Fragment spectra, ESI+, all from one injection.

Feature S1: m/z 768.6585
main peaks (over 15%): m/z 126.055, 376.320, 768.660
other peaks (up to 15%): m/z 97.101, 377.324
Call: Fragments: 376.320 C24H42NO2+, 126.055 C6H8NO2+. Tentative composition C48H86N3O4+. Confidence 0.57. Retention time: 1385 s.

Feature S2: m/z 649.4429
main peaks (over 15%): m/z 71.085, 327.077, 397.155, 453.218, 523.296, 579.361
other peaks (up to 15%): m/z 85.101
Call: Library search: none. No formula scored well. Low-mass fragments fit 85.101 C6H13+, 71.085 C5H11+. Retention time: 1372 s.

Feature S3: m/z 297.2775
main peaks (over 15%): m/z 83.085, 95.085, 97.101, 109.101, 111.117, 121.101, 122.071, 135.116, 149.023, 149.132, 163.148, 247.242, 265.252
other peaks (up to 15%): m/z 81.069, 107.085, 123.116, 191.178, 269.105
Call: The ion is C19H37O2+. Confidence 0.99. Retention time: 1234 s.

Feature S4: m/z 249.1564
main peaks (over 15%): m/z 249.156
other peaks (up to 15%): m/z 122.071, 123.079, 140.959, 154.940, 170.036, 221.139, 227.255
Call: The ion is C12H22N2NaO2+. This ion alone may not settle the call. Retention time: 1379 s.

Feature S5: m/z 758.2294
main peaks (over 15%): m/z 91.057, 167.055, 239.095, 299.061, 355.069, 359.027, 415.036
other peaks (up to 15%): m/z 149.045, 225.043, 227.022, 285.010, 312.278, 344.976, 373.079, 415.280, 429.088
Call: Reads as siloxane background ion. Confidence 0.95. Retention time: 1372 s.

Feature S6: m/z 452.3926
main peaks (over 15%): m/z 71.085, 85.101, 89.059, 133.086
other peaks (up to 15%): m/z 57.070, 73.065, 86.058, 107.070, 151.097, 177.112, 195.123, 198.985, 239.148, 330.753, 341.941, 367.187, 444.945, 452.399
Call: Tentatively CCCCCCCCCCCCCCOCCOCCOCCOCCOCCO or a related isomer (C24H50O6, [M+NH4]+). Confidence 0.52. Retention time: 1424 s.
Structure candidates for C24H50O6 [M+NH4]+, most likely first: 0.42 CCCCCCCCCCCCCCOCCOCCOCCOCCOCCO | 0.58 none of these

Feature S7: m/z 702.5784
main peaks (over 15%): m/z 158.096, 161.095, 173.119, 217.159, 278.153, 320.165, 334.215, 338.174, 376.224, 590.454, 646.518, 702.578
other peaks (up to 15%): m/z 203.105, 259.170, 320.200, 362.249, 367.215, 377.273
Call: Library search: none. No formula scored well. Losses from the precursor: C4H8 to 646.518. Low-mass fragments fit 158.096 C11H12N+. Retention time: 1392 s.

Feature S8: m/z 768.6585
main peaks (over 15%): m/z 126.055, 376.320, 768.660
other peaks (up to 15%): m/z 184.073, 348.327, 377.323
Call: Tentative composition C48H86N3O4+. Confidence 0.57. Retention time: 1277 s.

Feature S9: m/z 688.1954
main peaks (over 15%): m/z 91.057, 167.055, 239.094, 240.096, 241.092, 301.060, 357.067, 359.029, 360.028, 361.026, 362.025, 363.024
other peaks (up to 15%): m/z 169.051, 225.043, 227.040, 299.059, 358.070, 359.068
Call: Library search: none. No formula scored well. Retention time: 1442 s.

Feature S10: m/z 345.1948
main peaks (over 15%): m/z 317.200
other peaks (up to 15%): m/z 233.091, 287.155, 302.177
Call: Likely formula C23H24N2O ([M+H]+, ion C23H25N2O+). Confidence 0.72. Retention time: 1270 s.

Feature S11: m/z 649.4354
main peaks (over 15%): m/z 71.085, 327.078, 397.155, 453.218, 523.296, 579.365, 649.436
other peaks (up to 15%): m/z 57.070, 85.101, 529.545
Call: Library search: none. Candidate ion formulas, none certain: C41H62O4P+ (71% of fragment height). Low-mass fragments fit 85.101 C6H13+, 71.085 C5H11+. Retention time: 1373 s.

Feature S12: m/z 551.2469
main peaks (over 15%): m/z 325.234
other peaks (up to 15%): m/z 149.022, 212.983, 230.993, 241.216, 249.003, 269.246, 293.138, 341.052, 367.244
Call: Peaks explained: 325.234 C17H34NaO4+, 293.138 C16H21O5+, 269.246 C17H33O2+, 230.993 C6H8NaO6S+. Likely the lipid SQMG 14:0 (C23H44O11S, [M+Na]+). Confidence 0.77. Retention time: 1286 s.

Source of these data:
Source given for the study: environmental samples
Instrument: LTQ Orbitrap Elite
Study design: Bulk seawater dissolved organic matter from a diatom bloom time series (SeaScape2019 Bloom 1+2) was profiled by non-targeted metabolomics. Samples were collected on successive days, with blanks and QC runs.
Material: bulk seawater dissolved organic matter
Extract: solid phase extraction, PPL 200 mg
Dataset: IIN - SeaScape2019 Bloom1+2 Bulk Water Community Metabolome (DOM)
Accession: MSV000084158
